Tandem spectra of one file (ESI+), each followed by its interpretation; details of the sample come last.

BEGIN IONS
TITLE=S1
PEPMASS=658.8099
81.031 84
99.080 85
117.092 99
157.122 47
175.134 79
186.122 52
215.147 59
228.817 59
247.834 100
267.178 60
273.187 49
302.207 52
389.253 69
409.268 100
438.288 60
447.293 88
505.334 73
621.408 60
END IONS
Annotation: Small ions: 157.122 C9H17O2+. tR 10.1 min.

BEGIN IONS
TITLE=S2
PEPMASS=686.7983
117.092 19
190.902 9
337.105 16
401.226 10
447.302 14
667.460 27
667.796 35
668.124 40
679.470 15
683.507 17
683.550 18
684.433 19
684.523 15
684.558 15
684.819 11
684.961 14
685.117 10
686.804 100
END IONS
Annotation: No confident match or formula. tR 10.1 min.

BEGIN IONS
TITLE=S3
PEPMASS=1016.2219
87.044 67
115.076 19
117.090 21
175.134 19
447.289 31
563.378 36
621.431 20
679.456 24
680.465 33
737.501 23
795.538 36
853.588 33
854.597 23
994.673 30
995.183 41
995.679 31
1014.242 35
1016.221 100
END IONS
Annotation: Small ions: 87.044 C4H7O2+. tR 10.2 min.

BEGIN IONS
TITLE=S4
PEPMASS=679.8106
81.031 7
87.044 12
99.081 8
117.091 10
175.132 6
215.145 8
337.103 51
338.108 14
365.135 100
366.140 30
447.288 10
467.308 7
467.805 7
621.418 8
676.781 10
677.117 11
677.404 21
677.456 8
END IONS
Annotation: Small ions: 99.081 C6H11O+, 87.044 C4H7O2+. tR 10.2 min.

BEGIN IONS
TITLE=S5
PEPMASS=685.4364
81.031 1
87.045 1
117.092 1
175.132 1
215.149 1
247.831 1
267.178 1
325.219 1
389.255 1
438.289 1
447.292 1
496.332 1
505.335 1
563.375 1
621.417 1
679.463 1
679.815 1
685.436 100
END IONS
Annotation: Ion formula probably C42H63NaO4P+. This ion alone may not settle the call. tR 10.3 min.

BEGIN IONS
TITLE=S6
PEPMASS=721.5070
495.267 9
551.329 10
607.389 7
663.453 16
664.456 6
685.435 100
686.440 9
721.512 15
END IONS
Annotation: Ion formula probably C44H70N2O4P+. This ion alone may not settle the call. Some main peaks are unassigned, so the spectrum may be mixed. tR 10.3 min.

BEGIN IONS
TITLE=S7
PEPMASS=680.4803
117.091 21
327.079 18
365.137 34
383.141 21 C22H24O4P+
438.287 19 C25H43O4P+•
439.205 37 C26H32O4P+
440.206 15
447.294 19
495.266 65 C30H40O4P+
496.269 21
496.329 14
551.327 44 C34H48O4P+
552.335 21 C34H49O4P+•
607.392 38 C38H56O4P+ (loss of C4H11N)
608.392 25
663.453 100 C42H64O4P+ (loss of NH3)
664.459 49
677.407 21
END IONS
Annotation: Likely Tris(2,4-di-tert-butylphenyl)phosphate, CC(C)(C)c1ccc(OP(=O)(Oc2ccc(C(C)(C)C)cc2C(C)(C)C)Oc2ccc(C(C)(C)C)cc2C(C)(C)C)c(C(C)(C)C)c1 (C42H63O4P, [M+NH4]+). Confidence 0.79. tR 10.3 min.
Structure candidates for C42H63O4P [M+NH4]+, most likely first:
  Tris(2,4-di-tert-butylphenyl)phosphate, CC(C)(C)c1ccc(OP(=O)(Oc2ccc(C(C)(C)C)cc2C(C)(C)C)Oc2ccc(C(C)(C)C)cc2C(C)(C)C)c(C(C)(C)C)c1 0.79
  something else 0.21

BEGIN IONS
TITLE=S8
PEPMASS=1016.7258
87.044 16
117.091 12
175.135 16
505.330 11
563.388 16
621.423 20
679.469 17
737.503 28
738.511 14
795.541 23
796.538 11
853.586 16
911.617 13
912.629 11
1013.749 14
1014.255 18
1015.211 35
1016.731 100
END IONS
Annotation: Small ions: 87.044 C4H7O2+. tR 10.3 min.

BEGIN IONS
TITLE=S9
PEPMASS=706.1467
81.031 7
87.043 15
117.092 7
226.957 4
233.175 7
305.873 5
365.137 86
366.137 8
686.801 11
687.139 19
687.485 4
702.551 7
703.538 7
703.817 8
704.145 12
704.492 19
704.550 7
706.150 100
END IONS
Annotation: Small ions: 117.092 C6H13O2+, 87.043 C4H7O2+. tR 10.4 min.

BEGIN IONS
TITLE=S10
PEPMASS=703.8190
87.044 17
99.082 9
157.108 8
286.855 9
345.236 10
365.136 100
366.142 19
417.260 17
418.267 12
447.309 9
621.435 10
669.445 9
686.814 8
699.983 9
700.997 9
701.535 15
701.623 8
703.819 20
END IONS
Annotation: Small ions: 157.108 C6H13N4O+, 87.044 C4H7O2+. tR 10.4 min.

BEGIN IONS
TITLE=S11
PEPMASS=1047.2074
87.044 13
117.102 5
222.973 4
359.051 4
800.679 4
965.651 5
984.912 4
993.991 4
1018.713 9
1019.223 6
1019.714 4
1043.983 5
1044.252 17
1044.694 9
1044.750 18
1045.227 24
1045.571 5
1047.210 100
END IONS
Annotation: Small ions: 117.102 C5H13N2O+, 87.044 C4H7O2+. tR 10.4 min.

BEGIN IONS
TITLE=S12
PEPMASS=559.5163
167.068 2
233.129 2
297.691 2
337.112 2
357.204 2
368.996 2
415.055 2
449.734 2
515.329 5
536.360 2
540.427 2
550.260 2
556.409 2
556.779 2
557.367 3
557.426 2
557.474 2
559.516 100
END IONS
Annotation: Ion formula C34H68N2NaO2+; adduct and structure open. This ion alone may not settle the call. tR 10.4 min.

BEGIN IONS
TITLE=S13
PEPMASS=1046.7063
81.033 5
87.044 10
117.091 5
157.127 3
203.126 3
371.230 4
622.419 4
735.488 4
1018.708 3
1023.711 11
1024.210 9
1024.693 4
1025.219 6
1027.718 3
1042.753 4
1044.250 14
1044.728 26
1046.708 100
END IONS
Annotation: Mass differences fit CO to 1018.708. Small ions: 117.091 C6H13O2+, 87.044 C4H7O2+. tR 10.4 min.

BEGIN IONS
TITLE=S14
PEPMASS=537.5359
281.297 14
282.280 100 C18H36NO+
283.284 20
299.306 18 C18H39N2O+
537.536 43 C34H69N2O2+ precursor
END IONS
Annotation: Tentatively N-[2-(hexadecanoylamino)ethyl]hexadecanamide, CCCCCCCCCCCCCCCC(=O)NCCNC(=O)CCCCCCCCCCCCCCC or a related isomer (C34H68N2O2, [M+H]+). Confidence 0.68. tR 10.4 min.
Structure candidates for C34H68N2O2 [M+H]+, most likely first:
  N-[2-(hexadecanoylamino)ethyl]hexadecanamide, CCCCCCCCCCCCCCCC(=O)NCCNC(=O)CCCCCCCCCCCCCCC 0.68
  something else 0.32

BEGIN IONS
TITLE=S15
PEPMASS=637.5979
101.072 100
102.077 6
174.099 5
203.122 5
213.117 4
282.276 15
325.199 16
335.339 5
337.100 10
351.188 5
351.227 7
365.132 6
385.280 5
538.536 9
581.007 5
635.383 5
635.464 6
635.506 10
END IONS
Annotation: Reads as inorganic or metal-containing ion. A better scan would help confirm this. Confidence 0.75. tR 10.5 min.

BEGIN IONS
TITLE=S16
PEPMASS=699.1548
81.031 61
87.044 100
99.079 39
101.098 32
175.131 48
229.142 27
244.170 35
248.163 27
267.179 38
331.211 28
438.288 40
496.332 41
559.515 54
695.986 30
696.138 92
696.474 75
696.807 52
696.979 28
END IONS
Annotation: Small ions: 87.044 C4H7O2+. tR 10.5 min.

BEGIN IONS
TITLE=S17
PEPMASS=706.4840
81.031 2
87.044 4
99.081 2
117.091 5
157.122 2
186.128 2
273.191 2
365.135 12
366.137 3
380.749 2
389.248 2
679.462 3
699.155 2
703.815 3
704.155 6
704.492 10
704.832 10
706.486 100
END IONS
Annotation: Small ions: 157.122 C9H17O2+, 117.091 C6H13O2+, 99.081 C6H11O+, 87.044 C4H7O2+. tR 10.5 min.

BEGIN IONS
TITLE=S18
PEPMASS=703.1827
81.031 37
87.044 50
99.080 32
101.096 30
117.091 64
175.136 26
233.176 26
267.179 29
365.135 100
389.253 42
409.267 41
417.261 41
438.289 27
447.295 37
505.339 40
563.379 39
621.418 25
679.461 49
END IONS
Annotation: Small ions: 101.096 C6H13O+, 87.044 C4H7O2+. tR 10.5 min.

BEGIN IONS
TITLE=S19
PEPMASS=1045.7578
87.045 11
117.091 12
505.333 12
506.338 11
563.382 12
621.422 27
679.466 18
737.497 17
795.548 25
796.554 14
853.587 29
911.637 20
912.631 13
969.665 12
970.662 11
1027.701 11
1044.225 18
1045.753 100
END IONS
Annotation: Small ions: 117.091 C6H13O2+, 87.045 C4H7O2+. tR 10.6 min.

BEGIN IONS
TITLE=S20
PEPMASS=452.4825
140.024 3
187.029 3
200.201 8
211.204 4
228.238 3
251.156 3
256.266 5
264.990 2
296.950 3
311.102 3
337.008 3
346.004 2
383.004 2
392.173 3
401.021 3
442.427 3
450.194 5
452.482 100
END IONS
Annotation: Ion formula probably C30H62NO+. tR 10.6 min.

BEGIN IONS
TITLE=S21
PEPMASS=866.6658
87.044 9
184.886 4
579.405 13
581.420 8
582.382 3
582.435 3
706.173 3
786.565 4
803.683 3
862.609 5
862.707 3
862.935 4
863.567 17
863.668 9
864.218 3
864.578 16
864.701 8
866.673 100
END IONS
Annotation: Ion formula probably C48H93NNaO10+. This ion alone may not settle the call. tR 10.6 min.

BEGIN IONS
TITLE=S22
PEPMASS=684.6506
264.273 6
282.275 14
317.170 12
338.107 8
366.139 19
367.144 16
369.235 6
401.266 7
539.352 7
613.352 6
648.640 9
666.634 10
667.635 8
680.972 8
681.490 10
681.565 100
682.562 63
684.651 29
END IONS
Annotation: Ion formula probably C42H86NO5+. Some main peaks are unassigned, so the spectrum may be mixed. tR 10.7 min.

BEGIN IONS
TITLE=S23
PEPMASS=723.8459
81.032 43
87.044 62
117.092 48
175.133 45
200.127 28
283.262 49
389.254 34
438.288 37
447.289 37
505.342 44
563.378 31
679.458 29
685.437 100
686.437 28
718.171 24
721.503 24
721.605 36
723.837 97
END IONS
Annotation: Small ions: 117.092 C6H13O2+, 87.044 C4H7O2+. tR 10.8 min.

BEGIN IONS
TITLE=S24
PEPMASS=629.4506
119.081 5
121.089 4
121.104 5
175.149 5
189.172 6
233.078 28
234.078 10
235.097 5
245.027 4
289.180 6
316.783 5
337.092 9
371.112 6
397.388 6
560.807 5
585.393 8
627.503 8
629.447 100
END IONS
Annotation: Small ions: 119.081 C4H11N2O2+. tR 10.8 min.

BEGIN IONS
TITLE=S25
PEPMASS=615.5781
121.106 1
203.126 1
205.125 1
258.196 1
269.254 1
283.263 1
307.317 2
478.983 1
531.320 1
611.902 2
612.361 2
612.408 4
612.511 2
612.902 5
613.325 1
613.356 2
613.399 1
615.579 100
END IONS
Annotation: Ion formula probably C38H76N2NaO2+. This ion alone may not settle the call. tR 10.8 min.

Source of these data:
Organism: Homo sapiens
MS platform: maXis
This injection: material: feces
Study: Danone fermentation study
